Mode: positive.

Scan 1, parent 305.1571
strong (>30%): 137.0588 [C8H9O2+] 305.1570 [C12H26NaO7+ precursor]
medium (5-30%): 139.0373 139.0645 157.0680 177.0474 182.9151 203.0827 221.1042 223.0830 230.8559 241.0958 242.0736 254.1241 257.0524 259.0625 274.1172
weak (<5%): 138.0534 138.0673 193.1116 211.0540 219.0782
Interpretation: [M+Na]+ of C12H26O7; best candidate, uncertain: Hexaethylene glycol, OCCOCCOCCOCCOCCOCCO. This ion alone may not settle the call. (p = 0.54). Retention time: 91 s.

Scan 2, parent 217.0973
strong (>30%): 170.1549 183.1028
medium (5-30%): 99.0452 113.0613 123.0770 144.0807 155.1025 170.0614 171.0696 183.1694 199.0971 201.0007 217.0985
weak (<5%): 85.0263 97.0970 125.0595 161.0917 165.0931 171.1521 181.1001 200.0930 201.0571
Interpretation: Tentative composition C12H13N2O2+. Some main peaks are unassigned, so the spectrum may be mixed. Retention time: 91 s.

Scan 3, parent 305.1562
strong (>30%): 137.0585 [C8H9O2+] 305.1570 [C12H26NaO7+ precursor]
medium (5-30%): 138.0649 167.0675 176.0678 273.1120
weak (<5%): 94.0337 107.0426 107.0835 116.0718 148.0445 152.0680 153.0471 173.0616 192.0779 213.0877 223.0693 241.0683 242.0863 243.0864 271.0582 303.0565
Interpretation: Tentative composition C12H26NaO7+. This ion alone may not settle the call. (p = 0.70). Retention time: 92 s.
